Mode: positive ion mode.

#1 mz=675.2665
m/z 657.2552 (39) <C35H37N4O9+ loss of H2O>
m/z 639.2424 (11) <C35H35N4O8+ loss of 2 H2O>
m/z 625.2308 (15) <C34H33N4O8+ loss of CH6O2>
m/z 504.1753 (29) <C27H26N3O7+>
m/z 492.1763 (37) <C26H26N3O7+>
m/z 474.1664 (13) <C26H24N3O6+>
m/z 472.1501 (100) <C26H22N3O6+>
m/z 460.1909 (16)
m/z 454.1395 (17) <C26H20N3O5+>
m/z 166.0864 (34) <C9H12NO2+>
What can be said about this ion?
C35H39N4O10+; most likely C35H38N4O10 as [M+H]+. No structure assigned. (p = 0.87). tR 341 s.

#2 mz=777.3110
m/z 777.3080 (100) <C40H50NaO14+ precursor>
m/z 663.8987 (5)
m/z 397.1607 (7)
m/z 356.1239 (6)
m/z 343.1709 (6) <C24H23O2+>
m/z 242.2472 (5)
m/z 191.0710 (10) <C11H11O3+>
m/z 167.0700 (8) <C9H11O3+>
m/z 159.0416 (9) <C8H8NaO2+>
m/z 137.0603 (6) <C8H9O2+>
What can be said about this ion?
C40H50NaO14+; most likely C40H50O14 as [M+Na]+. No structure assigned. A better scan would help confirm this. (p = 0.72). tR 303 s.
Chance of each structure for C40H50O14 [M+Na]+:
COc1cc(C(O)C(CO)Oc2ccc(CC(CO)C(CO)Cc3ccc(OC(CO)C(O)c4ccc(O)c(OC)c4)c(OC)c3)cc2OC)ccc1O (0.32)
something else (0.68)

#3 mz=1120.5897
m/z 439.3568 (100) <C30H47O2+>
m/z 421.3466 (47) <C30H45O+>
m/z 203.1794 (27) <C15H23+>
m/z 191.1795 (47) <C14H23+>
m/z 163.0599 (31) <C6H11O5+>
m/z 147.0651 (47) <C6H11O4+>
m/z 145.0498 (21) <C6H9O4+>
m/z 129.0547 (64) <C6H9O3+>
m/z 111.0444 (23) <C6H7O2+>
m/z 85.0289 (75) <C4H5O2+>
Annotation?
Tentatively CC1OC(OC2C(CO)OC(OC(=O)C34CCC(C)(C)CC3C3=CCC5C6(C)CCC(OC7OC(C(=O)O)C(O)C(O)C7OC7OC(CO)C(O)C(O)C7O)C(C)(C)C6CCC5(C)C3(C)CC4)C(O)C2O)C(O)C(O)C1O or a related isomer (C54H86O23, [M+NH4]+). Class: Prenol lipids. (p = 0.53). tR 343 s.
Chance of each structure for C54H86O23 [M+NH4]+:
Cyaonoside A, CC1OC(OC2C(O)C(C(=O)O)OC(OC3CCC4(C)C(CCC5(C)C4CC=C4C6CC(C)(C)CCC6(C(=O)OC6OC(CO)C(O)C(O)C6O)CCC45C)C3(C)C)C2OC2OC(CO)C(O)C(O)C2O)C(O)C(O)C1O (0.21)
CC1OC(OC2C(OC3C(OC4CCC5(C)C(CCC6(C)C5CC=C5C7CC(C)(C)CCC7(C(=O)OC7OC(CO)C(O)C(O)C7O)CCC56C)C4(C)C)OC(C(=O)O)C(O)C3O)OC(CO)C(O)C2O)C(O)C(O)C1O (0.19)
CC1OC(OC2C(O)C(CO)OC(OC3C(OC4CCC5(C)C(CCC6(C)C5CC=C5C7CC(C)(C)CCC7(C(=O)OC7OC(CO)C(O)C(O)C7O)CCC56C)C4(C)C)OC(C(=O)O)C(O)C3O)C2O)C(O)C(O)C1O (0.09)
CC1OC(OC2C(CO)OC(OC(=O)C34CCC(C)(C)CC3C3=CCC5C6(C)CCC(OC7OC(C(=O)O)C(O)C(O)C7OC7OC(CO)C(O)C(O)C7O)C(C)(C)C6CCC5(C)C3(C)CC4)C(O)C2O)C(O)C(O)C1O (0.06)
something else (0.45)

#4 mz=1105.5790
m/z 441.3724 (46) <C30H49O2+>
m/z 423.3618 (100) <C30H47O+>
m/z 217.1950 (30) <C16H25+>
m/z 207.1743 (24) <C14H23O+>
m/z 203.1796 (24) <C15H23+>
m/z 189.1638 (31) <C14H21+>
m/z 149.1325 (20)
m/z 129.0548 (21) <C6H9O3+>
m/z 109.1015 (21) <C8H13+>
m/z 85.0290 (37) <C4H5O2+>
Best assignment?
C54H89O23+; most likely C54H88O23 as [M+H]+. No structure assigned. (p = 0.96). tR 343 s.
Chance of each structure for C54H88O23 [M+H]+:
Primulic acid, CC1OC(OC2C(OC3CCC4(C)C(CCC5(C)C4CC=C4C6CC(C)(C)CCC6(CO)C(O)CC45C)C3(C)C)OC(C(=O)O)C(OC3OC(COC4OC(CO)C(O)C(O)C4O)C(O)C(O)C3O)C2O)C(O)C(O)C1O (0.26)
CC1OC(OC2C(OC3OC(CO)C(O)C(O)C3OC3OC(CO)C(O)C(O)C3O)OC(C(=O)OC3CCC4(C)C(CCC5(C)C4CC=C4C6CC(C)(C)CCC6(CO)C(O)CC45C)C3(C)C)C(O)C2O)C(O)C(O)C1O (0.06)
something else (0.68)

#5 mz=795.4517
m/z 597.3779 (13) <C36H53O7+>
m/z 439.3573 (100) <C30H47O2+>
m/z 421.3466 (75) <C30H45O+>
m/z 203.1794 (9) <C15H23+>
m/z 201.1634 (11) <C15H21+>
m/z 177.1638 (14) <C13H21+>
m/z 163.0604 (15) <C6H11O5+>
m/z 159.0288 (9) <C6H7O5+>
m/z 141.0183 (33) <C6H5O4+>
m/z 85.0290 (14) <C4H5O2+>
Identity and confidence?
C42H67O14+; most likely C42H66O14 as [M+H]+. No structure assigned. (p = 0.83). tR 352 s.
Chance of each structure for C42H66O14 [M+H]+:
CC1(C)CC(=O)C2(C)CCC3(C)C(=CCC4C5(C)CCC(OC6OC(C(=O)O)C(O)C(O)C6OC6OC(CO)C(O)C(O)C6O)C(C)(CO)C5CCC43C)C2C1 (0.11)
something else (0.89)

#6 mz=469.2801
m/z 469.2781 (60) <C25H41O8+ precursor>
m/z 319.2263 (56) <C20H31O3+>
m/z 301.2162 (97) <C20H29O2+>
m/z 291.2316 (31) <C19H31O2+>
m/z 273.2207 (22) <C19H29O+>
m/z 227.0905 (25) <C11H15O5+>
m/z 149.1322 (26)
m/z 109.1016 (25) <C8H13+>
m/z 97.0289 (100) <C5H5O2+>
m/z 95.0860 (22) <C7H11+>
Annotation?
Tentative composition C25H41O8+. (p = 0.68). tR 338 s.

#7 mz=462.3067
m/z 382.2589 (16) <C21H36NO5+ loss of C2H8O3>
m/z 364.2484 (26) <C21H34NO4+ loss of C2H10O4>
m/z 290.2116 (15)
m/z 237.1850 (19) <C15H25O2+>
m/z 219.1745 (82) <C15H23O+>
m/z 167.1431 (100) <C11H19O+>
m/z 149.1323 (17)
m/z 143.1068 (45) <C8H15O2+>
m/z 133.1013 (30) <C10H13+>
m/z 125.0963 (17) <C8H13O+>
Annotation?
Tentative composition C23H44NO8+. A better scan would help confirm this. (p = 0.80). tR 310 s.

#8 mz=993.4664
m/z 993.4664 (100) <C48H74NaO20+ precursor>
m/z 859.4350 (6) <C42H67O18+>
m/z 525.1443 (15)
m/z 507.1322 (55)
m/z 489.1218 (7)
m/z 445.1319 (15) <C17H26NaO12+>
m/z 415.1231 (9)
m/z 391.1219 (8)
m/z 379.0811 (5)
m/z 331.1009 (15)
Which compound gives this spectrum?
C48H74NaO20+; most likely C48H74O20 as [M+Na]+. No structure assigned. (p = 0.88). tR 335 s.
Chance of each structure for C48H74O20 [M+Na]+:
CC1OC(OC2C(OC3C(OC4CCC5(C)C(CCC6(C)C5CC=C5C7CC(C)(C(=O)O)CC(=O)C7(C)CCC56C)C4(C)CO)OC(C(=O)O)C(O)C3O)OC(CO)C(O)C2O)C(O)C(O)C1O (0.06)
CC1OC(OC2C(O)C(C(=O)O)OC(OC3CCC4(C)C(CCC5(C)C4CC=C4C6CC(C)(C)CCC6(C(=O)O)C(O)CC45C)C3(C)C=O)C2OC2OC(CO)C(O)C(O)C2O)C(O)C(O)C1O (0.05)
CC1OC(OC2C(OC3C(OC4CCC5(C)C(CCC6(C)C5CC=C5C7CC(C)(CO)C(O)CC78CC(OC8=O)C56C)C4(C)C)OC(C(=O)O)C(O)C3O)OC(CO)C(O)C2O)C(O)C(O)C1O (0.04)
something else (0.85)

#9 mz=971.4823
m/z 469.3313 (58) <C30H45O4+>
m/z 451.3203 (100) <C30H43O3+>
m/z 439.3201 (14) <C29H43O3+>
m/z 433.3103 (23) <C30H41O2+>
m/z 201.1638 (15) <C15H21+>
m/z 189.1638 (26) <C14H21+>
m/z 163.0601 (12) <C6H11O5+>
m/z 141.0182 (26) <C6H5O4+>
m/z 129.0548 (21) <C6H9O3+>
m/z 85.0289 (32) <C4H5O2+>
Identity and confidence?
Tentatively CC1OC(OC2C(OC3C(OC4CCC5(C)C(CCC6(C)C5CC=C5C7CC(C)(C(=O)O)CC(=O)C7(C)CCC56C)C4(C)CO)OC(C(=O)O)C(O)C3O)OC(CO)C(O)C2O)C(O)C(O)C1O or a related isomer (C48H74O20, [M+H]+). (p = 0.51). tR 354 s.

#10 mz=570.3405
m/z 570.3433 (16) <C26H53NO10P+ precursor>
m/z 552.3278 (20) <C26H51NO9P+ loss of H2O>
m/z 534.3178 (15) <C26H49NO8P+ loss of 2 H2O>
m/z 516.3089 (5) <C26H47NO7P+ loss of 3 H2O>
m/z 452.2419 (8) <C20H39NO8P+>
m/z 412.2093 (20) <C17H35NO8P+>
m/z 258.1089 (2)
m/z 184.0734 (100) <C5H15NO4P+>
m/z 104.1074 (99) <C5H14NO+>
m/z 86.0969 (5) <C5H12N+>
Annotation?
A weak lead: LPC 18:1;O3, C26H52NO10P, [M+H]+. (p = 0.94). tR 313 s.

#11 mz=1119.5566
m/z 437.3414 (100) <C30H45O2+>
m/z 419.3307 (63) <C30H43O+>
m/z 379.2996 (12) <C27H39O+>
m/z 231.1742 (13) <C16H23O+>
m/z 207.1744 (21) <C14H23O+>
m/z 189.1638 (22) <C14H21+>
m/z 149.1326 (14)
m/z 141.0182 (25) <C6H5O4+>
m/z 129.0548 (11) <C6H9O3+>
m/z 85.0290 (23) <C4H5O2+>
What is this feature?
Tentatively Lablaboside B, CC1OC(OC2C(OC3C(OC4CCC5(C)C(CCC6(C)C5CC=C5C7CC(C)(C)CCC7(C(=O)OC7OC(CO)C(O)C(O)C7O)CCC56C)C4(C)CO)OC(C(=O)O)C(O)C3O)OC(CO)C(O)C2O)C(O)C(O)C1O or a related isomer (C54H86O24, [M+H]+). (p = 0.52). tR 299 s.

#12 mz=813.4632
m/z 457.3694 (46) <C30H49O3+>
m/z 439.3575 (100) <C30H47O2+>
m/z 421.3461 (77) <C30H45O+>
m/z 215.1794 (23) <C16H23+>
m/z 207.1744 (26) <C14H23O+>
m/z 205.1584 (27) <C14H21O+>
m/z 189.1638 (34) <C14H21+>
m/z 163.0596 (25) <C6H11O5+>
m/z 149.1327 (25)
m/z 141.0183 (60) <C6H5O4+>
Identity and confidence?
Tentatively Kudzusaponin SA1, CC1(C)CC2C3=CCC4C5(C)CCC(OC6OC(C(=O)O)C(O)C(O)C6OC6OC(CO)C(O)C(O)C6O)C(C)(CO)C5CCC4(C)C3(C)CCC2(C)C(O)C1O or a related isomer (C42H68O15, [M+H]+). (p = 0.52). tR 340 s.
Chance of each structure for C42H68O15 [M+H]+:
Kudzusaponin SA1, CC1(C)CC2C3=CCC4C5(C)CCC(OC6OC(C(=O)O)C(O)C(O)C6OC6OC(CO)C(O)C(O)C6O)C(C)(CO)C5CCC4(C)C3(C)CCC2(C)C(O)C1O (0.16)
something else (0.84)

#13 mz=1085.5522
m/z 747.4922 (7) <C39H71O13+>
m/z 423.3625 (64) <C30H47O+>
m/z 405.3541 (21)
m/z 217.1950 (15) <C16H25+>
m/z 177.1637 (9) <C13H21+>
m/z 145.0496 (100) <C6H9O4+>
m/z 141.0181 (11) <C6H5O4+>
m/z 127.0394 (8) <C6H7O3+>
m/z 95.0859 (10) <C7H11+>
m/z 85.0290 (11) <C4H5O2+>
Identity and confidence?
Tentatively CC1=C(O)C(=O)CC(OC2CC(C)(C)CC3C4=CCC5C6(C)CCC(OC7OC(C(=O)O)C(O)C(O)C7OC7OC(CO)C(O)C(O)C7OC7OC(CO)C(O)C(O)C7O)C(C)(CO)C6CCC5(C)C4(C)CCC23C)O1 or a related isomer (C54H84O22, [M+H]+). (p = 0.50). tR 360 s.

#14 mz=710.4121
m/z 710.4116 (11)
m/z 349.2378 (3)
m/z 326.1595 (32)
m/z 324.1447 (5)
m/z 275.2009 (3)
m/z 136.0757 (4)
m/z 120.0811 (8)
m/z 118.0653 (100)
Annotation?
Formula candidates: C37H60NO12+ (score 0.48, explains 78%); C32H65NNaO12S+ (score 0.20, explains 83%). Low-mass fragments fit 120.0811 C8H10N+, 118.0653 C8H8N+. tR 325 s.

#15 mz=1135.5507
m/z 471.3456 (51) <C30H47O4+>
m/z 453.3347 (100) <C30H45O3+>
m/z 452.3241 (41)
m/z 425.3391 (48)
m/z 423.3236 (26)
m/z 407.3300 (37) <C29H43O+>
m/z 207.1740 (28) <C14H23O+>
m/z 189.1636 (28) <C14H21+>
m/z 141.0182 (23) <C6H5O4+>
m/z 85.0290 (38) <C4H5O2+>
What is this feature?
Tentatively CC1OC(OC2C(O)C(CO)OC(OC3C(O)C(OC4C(O)CC5(C)C(CCC6(C)C5CC=C5C7CC(C)(C)CCC7(C(=O)OC7OC(CO)C(O)C(O)C7O)CCC56C)C4(C)CO)OC(C(=O)O)C3O)C2O)C(O)C(O)C1O or a related isomer (C54H86O25, [M+H]+). (p = 0.52). tR 300 s.

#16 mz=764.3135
m/z 387.1431 (68) <C21H23O7+>
m/z 369.1342 (8) <C21H21O6+>
m/z 355.1187 (17) <C20H19O6+>
m/z 263.0914 (32) <C14H15O5+>
m/z 191.0701 (100) <C11H11O3+>
m/z 181.0495 (12) <C9H9O4+>
m/z 179.0695 (7) <C10H11O3+>
m/z 167.0704 (14) <C9H11O3+>
m/z 151.0390 (56) <C8H7O3+>
m/z 137.0597 (17) <C8H9O2+>
Annotation?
Tentatively COc1cc(C2OC(c3cc(OC)c(OC(CO)C(O)c4ccc(OC5OC(CO)C(O)C(O)C5O)c(OC)c4)c(OC)c3)C3COCC23)ccc1O or a related isomer (C37H46O16, [M+NH4]+). (p = 0.52). tR 308 s.

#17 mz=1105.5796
m/z 599.3943 (12)
m/z 441.3729 (18) <C30H49O2+>
m/z 423.3619 (100) <C30H47O+>
m/z 405.3512 (25) <C30H45+>
m/z 203.1794 (26) <C15H23+>
m/z 163.0599 (14) <C6H11O5+>
m/z 145.0495 (12) <C6H9O4+>
m/z 141.0182 (23) <C6H5O4+>
m/z 129.0547 (15) <C6H9O3+>
m/z 85.0289 (29) <C4H5O2+>
Identity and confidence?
C54H89O23+; most likely C54H88O23 as [M+H]+. No structure assigned. (p = 0.98). tR 323 s.
Chance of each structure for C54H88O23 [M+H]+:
Primulic acid, CC1OC(OC2C(OC3CCC4(C)C(CCC5(C)C4CC=C4C6CC(C)(C)CCC6(CO)C(O)CC45C)C3(C)C)OC(C(=O)O)C(OC3OC(COC4OC(CO)C(O)C(O)C4O)C(O)C(O)C3O)C2O)C(O)C(O)C1O (0.26)
CC1OC(OC2C(OC3OC(CO)C(O)C(O)C3OC3OC(CO)C(O)C(O)C3O)OC(C(=O)OC3CCC4(C)C(CCC5(C)C4CC=C4C6CC(C)(C)CCC6(CO)C(O)CC45C)C3(C)C)C(O)C2O)C(O)C(O)C1O (0.06)
something else (0.68)

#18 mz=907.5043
m/z 407.3672 (34) <C30H47+>
m/z 217.1953 (16) <C16H25+>
m/z 203.1796 (11) <C15H23+>
m/z 191.1793 (20) <C14H23+>
m/z 189.1639 (19) <C14H21+>
m/z 177.1639 (12) <C13H21+>
m/z 145.0496 (100) <C6H9O4+>
m/z 127.0390 (10) <C6H7O3+>
m/z 95.0860 (9) <C7H11+>
m/z 85.0290 (14) <C4H5O2+>
Annotation?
Tentative composition C48H75O16+. This ion alone may not settle the call. (p = 0.85). tR 364 s.

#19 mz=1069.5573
m/z 407.3672 (68) <C30H47+>
m/z 217.1952 (11) <C16H25+>
m/z 203.1793 (13) <C15H23+>
m/z 191.1797 (11) <C14H23+>
m/z 189.1638 (10) <C14H21+>
m/z 177.1639 (10) <C13H21+>
m/z 163.0603 (11) <C6H11O5+>
m/z 145.0495 (100) <C6H9O4+>
m/z 127.0390 (15) <C6H7O3+>
m/z 85.0289 (16) <C4H5O2+>
Identity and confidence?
Tentatively Soyasaponin bg, CC1=C(O)C(=O)CC(OC2CC(C)(C)CC3C4=CCC5C6(C)CCC(OC7OC(C(=O)O)C(O)C(O)C7OC7OC(CO)C(O)C(O)C7OC7OC(C)C(O)C(O)C7O)C(C)(CO)C6CCC5(C)C4(C)CCC23C)O1 or a related isomer (C54H84O21, [M+H]+). (p = 0.51). tR 364 s.

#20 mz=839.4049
m/z 483.3108 (96) <C30H43O5+>
m/z 465.3001 (100) <C30H41O4+>
m/z 453.2989 (18) <C29H41O4+>
m/z 425.2690 (18) <C27H37O4+>
m/z 315.1591 (12) <C19H23O4+>
m/z 289.1431 (16) <C17H21O4+>
m/z 163.0601 (19) <C6H11O5+>
m/z 145.0497 (14) <C6H9O4+>
m/z 141.0181 (44) <C6H5O4+>
m/z 109.1017 (12) <C8H13+>
What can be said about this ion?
Tentative composition C42H63O17+. (p = 0.82). tR 359 s.
Chance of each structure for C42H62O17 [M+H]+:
CC1(C(=O)O)CC(=O)C=C2CCC3(C)C(=C2C1)C(O)CC1C2(C)CCC(OC4OC(C(=O)O)C(O)C(O)C4OC4OC(CO)C(O)C(O)C4O)C(C)(CO)C2CCC13C (0.15)
something else (0.85)

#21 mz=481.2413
m/z 481.2395 (59) <C23H38NaO9+ precursor>
m/z 336.9205 (3)
m/z 336.8878 (2)
m/z 298.0627 (3)
m/z 259.1671 (12) <C15H24NaO2+>
m/z 252.1282 (3)
m/z 251.1253 (2)
m/z 245.0631 (100) <C8H14NaO7+>
m/z 243.0469 (5) <C8H12NaO7+>
m/z 137.0598 (7) <C8H9O2+>
What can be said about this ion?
C23H38NaO9+; most likely C23H38O9 as [M+Na]+. No structure assigned. (p = 0.89). tR 341 s.

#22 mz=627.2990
m/z 627.2985 (100) <C29H48NaO13+ precursor>
m/z 469.2082 (5) <C23H33O10+>
m/z 449.2504 (12) <C23H38NaO7+>
m/z 417.1548 (15)
m/z 407.2403 (71) <C21H36NaO6+>
m/z 405.2229 (22)
m/z 310.9533 (4)
m/z 245.0628 (15) <C8H14NaO7+>
m/z 243.0473 (17) <C8H12NaO7+>
m/z 167.0704 (19) <C9H11O3+>
Which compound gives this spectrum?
C29H48NaO13+; most likely C29H48O13 as [M+Na]+. No structure assigned. A better scan would help confirm this. (p = 0.78). tR 335 s.

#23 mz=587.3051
m/z 587.3034 (100) <C29H47O12+ precursor>
m/z 393.2621 (6) <C23H37O5+>
m/z 319.2273 (18) <C20H31O3+>
m/z 301.2157 (25) <C20H29O2+>
m/z 291.2313 (17) <C19H31O2+>
m/z 283.2040 (4)
m/z 273.2199 (4)
m/z 209.1542 (4) <C13H21O2+>
m/z 141.0184 (3) <C6H5O4+>
m/z 109.1016 (3) <C8H13+>
Best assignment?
Tentative composition C29H47O12+. (p = 0.70). tR 314 s.

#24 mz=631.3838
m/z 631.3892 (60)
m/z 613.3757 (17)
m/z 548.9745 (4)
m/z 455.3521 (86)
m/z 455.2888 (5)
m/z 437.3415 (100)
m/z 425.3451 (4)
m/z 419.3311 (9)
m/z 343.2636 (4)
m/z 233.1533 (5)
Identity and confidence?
Losses from the precursor: H2O to 613.3757, C6H8O6 to 455.3521. tR 354 s.

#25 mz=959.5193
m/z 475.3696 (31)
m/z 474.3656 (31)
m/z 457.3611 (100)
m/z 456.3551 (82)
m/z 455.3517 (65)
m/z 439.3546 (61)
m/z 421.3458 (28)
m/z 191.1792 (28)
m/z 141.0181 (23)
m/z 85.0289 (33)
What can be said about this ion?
Ion formula C48H79O19+; adduct and structure open. tR 353 s.

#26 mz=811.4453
m/z 455.3520 (62) <C30H47O3+>
m/z 437.3414 (100) <C30H45O2+>
m/z 419.3307 (35) <C30H43O+>
m/z 261.1849 (23) <C17H25O2+>
m/z 189.1637 (10) <C14H21+>
m/z 163.0600 (19) <C6H11O5+>
m/z 159.0290 (11) <C6H7O5+>
m/z 145.0497 (10) <C6H9O4+>
m/z 141.0183 (48) <C6H5O4+>
m/z 85.0290 (11) <C4H5O2+>
Annotation?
C42H67O15+; most likely C42H66O15 as [M+H]+. No structure assigned. (p = 0.81). tR 358 s.
Chance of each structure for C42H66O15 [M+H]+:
Azukisaponin III, CC1(C(=O)O)CCC2(C)CCC3(C)C(=CCC4C5(C)CCC(OC6OC(C(=O)O)C(O)C(O)C6OC6OC(CO)C(O)C(O)C6O)C(C)(CO)C5CCC43C)C2C1 (0.12)
something else (0.88)

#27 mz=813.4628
m/z 457.3683 (34) <C30H49O3+>
m/z 439.3573 (100) <C30H47O2+>
m/z 421.3465 (96) <C30H45O+>
m/z 381.3141 (13) <C27H41O+>
m/z 215.1800 (14) <C16H23+>
m/z 205.1591 (17) <C14H21O+>
m/z 201.1638 (17) <C15H21+>
m/z 189.1637 (18) <C14H21+>
m/z 163.0598 (24) <C6H11O5+>
m/z 141.0182 (34) <C6H5O4+>
Annotation?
Tentatively Kudzusaponin SA1, CC1(C)CC2C3=CCC4C5(C)CCC(OC6OC(C(=O)O)C(O)C(O)C6OC6OC(CO)C(O)C(O)C6O)C(C)(CO)C5CCC4(C)C3(C)CCC2(C)C(O)C1O or a related isomer (C42H68O15, [M+H]+). (p = 0.52). tR 362 s.
Chance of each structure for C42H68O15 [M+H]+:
Kudzusaponin SA1, CC1(C)CC2C3=CCC4C5(C)CCC(OC6OC(C(=O)O)C(O)C(O)C6OC6OC(CO)C(O)C(O)C6O)C(C)(CO)C5CCC4(C)C3(C)CCC2(C)C(O)C1O (0.16)
something else (0.84)

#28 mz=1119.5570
m/z 455.3517 (60) <C30H47O3+>
m/z 437.3413 (100) <C30H45O2+>
m/z 409.3460 (19) <C29H45O+>
m/z 203.1795 (15) <C15H23+>
m/z 189.1637 (22) <C14H21+>
m/z 163.0600 (13) <C6H11O5+>
m/z 147.0653 (13) <C6H11O4+>
m/z 141.0182 (23) <C6H5O4+>
m/z 129.0547 (21) <C6H9O3+>
m/z 85.0289 (31) <C4H5O2+>
Which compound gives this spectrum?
Tentatively Lablaboside B, CC1OC(OC2C(OC3C(OC4CCC5(C)C(CCC6(C)C5CC=C5C7CC(C)(C)CCC7(C(=O)OC7OC(CO)C(O)C(O)C7O)CCC56C)C4(C)CO)OC(C(=O)O)C(O)C3O)OC(CO)C(O)C2O)C(O)C(O)C1O or a related isomer (C54H86O24, [M+H]+). Class: Prenol lipids. (p = 0.52). tR 332 s.

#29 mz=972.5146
m/z 453.3360 (100) <C30H45O3+>
m/z 435.3263 (29) <C30H43O2+>
m/z 205.1952 (30) <C15H25+>
m/z 191.1791 (30) <C14H23+>
m/z 163.0600 (30) <C6H11O5+>
m/z 147.0652 (31) <C6H11O4+>
m/z 141.0183 (27) <C6H5O4+>
m/z 129.0547 (57) <C6H9O3+>
m/z 111.0441 (22) <C6H7O2+>
m/z 85.0289 (75) <C4H5O2+>
What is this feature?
C48H78NO19+; most likely C48H74O19 as [M+NH4]+. No structure assigned. A better scan would help confirm this. (p = 0.89). tR 360 s.
Chance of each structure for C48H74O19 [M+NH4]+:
CC1OC(OC2C(OC3C(OC4CCC5(C)C(CCC6(C)C5CC=C5C7CC8(C)CC(OC8=O)C7(C)CCC56C)C4(C)CO)OC(C(=O)O)C(O)C3O)OC(CO)C(O)C2O)C(O)C(O)C1O (0.05)
CC1OC(OC2C(OC3C(OC4CCC5(C)C(CCC6(C)C5CC=C5C7CC(C)(C(=O)O)CC(=O)C7(C)CCC56C)C4(C)C)OC(C(=O)O)C(O)C3O)OC(CO)C(O)C2O)C(O)C(O)C1O (0.04)
Dumortierinoside A, CC1OC(OC2C(OC3C(OC4CCC5(C)C(CCC6(C)C5CC=C5C7CC(C)(C)CC(O)C78CC(OC8=O)C56C)C4(C)C)OC(C(=O)O)C(O)C3O)OC(CO)C(O)C2O)C(O)C(O)C1O (0.03)
something else (0.88)

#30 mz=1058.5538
m/z 912.4946 (6) <C46H74NO17+>
m/z 600.1777 (17) <C22H34NO18+>
m/z 454.1195 (28) <C16H24NO14+>
m/z 424.1450 (21) <C16H26NO12+>
m/z 406.1331 (5) <C16H24NO11+>
m/z 320.0971 (6) <C12H18NO9+>
m/z 278.0870 (100) <C10H16NO8+>
m/z 260.0767 (5) <C10H14NO7+>
m/z 205.0704 (7) <C8H13O6+>
m/z 187.0603 (9) <C8H11O5+>
Best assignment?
C52H84NO21+; most likely C52H83NO21 as [M+H]+. No structure assigned. (p = 0.79). tR 369 s.

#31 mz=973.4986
m/z 437.3419 (100) <C30H45O2+>
m/z 419.3309 (60) <C30H43O+>
m/z 379.2998 (13) <C27H39O+>
m/z 207.1745 (26) <C14H23O+>
m/z 189.1641 (29) <C14H21+>
m/z 163.0606 (16) <C6H11O5+>
m/z 159.0292 (12) <C6H7O5+>
m/z 149.1325 (17)
m/z 141.0183 (51) <C6H5O4+>
m/z 85.0289 (12) <C4H5O2+>
What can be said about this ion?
Tentatively CC1(COC2OC(CO)C(O)C(O)C2O)CC(=O)C2(C)CCC3(C)C(=CCC4C5(C)CCC(OC6OC(C(=O)O)C(O)C(O)C6OC6OC(CO)C(O)C(O)C6O)C(C)(CO)C5CCC43C)C2C1 or a related isomer (C48H76O20, [M+H]+). (p = 0.52). tR 300 s.

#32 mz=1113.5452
m/z 1113.5439 (100) <C53H86NaO23+ precursor>
m/z 746.0527 (4)
m/z 742.9671 (3)
m/z 655.1686 (24) <C23H36NaO20+>
m/z 637.1561 (4) <C23H34NaO19+>
m/z 593.1675 (15)
m/z 575.1587 (3)
m/z 479.1386 (6)
m/z 336.9661 (4)
m/z 318.2482 (3)
Which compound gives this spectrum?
Tentative composition C53H86NaO23+. (p = 0.73). tR 366 s.
Chance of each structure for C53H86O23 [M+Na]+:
Araliasaponin III, CC1(C)CCC2(C(=O)OC3OC(CO)C(O)C(O)C3O)C(O)CC3(C)C(=CCC4C5(C)CCC(OC6OCC(O)C(OC7OC(CO)C(O)C(OC8OC(CO)C(O)C(O)C8O)C7O)C6O)C(C)(C)C5CCC43C)C2C1 (0.18)
CC1(C)CCC2(C(=O)OC3OC(CO)C(O)C(O)C3O)CCC3(C)C(=CCC4C5(C)CCC(OC6OC(CO)C(O)C(OC7OC(CO)C(OC8OCC(O)C(O)C8O)C(O)C7O)C6O)C(C)(CO)C5CCC43C)C2C1 (0.06)
CC1(C)CCC2(C(=O)OC3OC(COC4OCC(O)C(O)C4O)C(O)C(O)C3OC3OC(CO)C(O)C(O)C3O)CCC3(C)C(=CCC4C5(C)CCC(OC6OC(CO)C(O)C(O)C6O)C(C)(CO)C5CCC43C)C2C1 (0.06)
CC1(C)CCC2(C(=O)OC3OC(CO)C(O)C(O)C3O)CCC3(C)C(=CCC4C5(C)CCC(OC6OCC(O)C(OC7OC(CO)C(O)C(O)C7O)C6OC6OC(CO)C(O)C(O)C6O)C(C)(C)C5CCC43C)C2C1O (0.04)
CC1(C)CCC2(C(=O)OC3OC(CO)C(O)C(O)C3O)CCC3(CO)C(=CCC4C5(C)CCC(OC6OCC(O)C(OC7OC(CO)C(O)C(O)C7O)C6OC6OC(CO)C(O)C(O)C6O)C(C)(C)C5CCC43C)C2C1 (0.04)
something else (0.62)

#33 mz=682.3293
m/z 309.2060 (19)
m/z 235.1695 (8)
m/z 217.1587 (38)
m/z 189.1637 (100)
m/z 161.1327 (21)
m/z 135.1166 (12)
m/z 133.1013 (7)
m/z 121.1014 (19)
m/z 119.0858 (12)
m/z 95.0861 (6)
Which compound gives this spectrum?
Formula candidates: C30H52NO16+ (score 0.73, explains 94%). The first would be C30H48O16 as [M+NH4]+. Under C30H52NO16+: fragments: 309.2060 C18H29O4+, 235.1695 C15H23O2+, 217.1587 C15H21O+, 189.1637 C14H21+, 161.1327 C12H17+, 135.1166 C10H15+, 133.1013 C10H13+, 121.1014 C9H13+, 119.0858 C9H11+, 95.0861 C7H11+. tR 305 s.

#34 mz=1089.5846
m/z 581.3854 (11)
m/z 441.3732 (12) <C30H49O2+>
m/z 423.3621 (100) <C30H47O+>
m/z 405.3516 (26) <C30H45+>
m/z 217.1949 (10) <C16H25+>
m/z 203.1791 (11) <C15H23+>
m/z 147.0651 (15) <C6H11O4+>
m/z 141.0179 (14) <C6H5O4+>
m/z 129.0548 (25) <C6H9O3+>
m/z 85.0290 (40) <C4H5O2+>
Annotation?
Tentatively CC1OC(OC2C(OC3C(OC4CCC5(C)C(CCC6(C)C5CC=C5C7CC(C)(C)CC(OC8OC(C)C(O)C(O)C8O)C7(C)CCC56C)C4(C)CO)OC(C(=O)O)C(O)C3O)OC(CO)C(O)C2O)C(O)C(O)C1O or a related isomer (C54H88O22, [M+H]+). (p = 0.52). tR 342 s.

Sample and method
Organism or sample type: Crotalaria sagittalis
MS platform: Orbitrap Fusion
Sample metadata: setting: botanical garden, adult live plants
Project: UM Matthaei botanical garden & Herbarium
Tags: Plant peptides
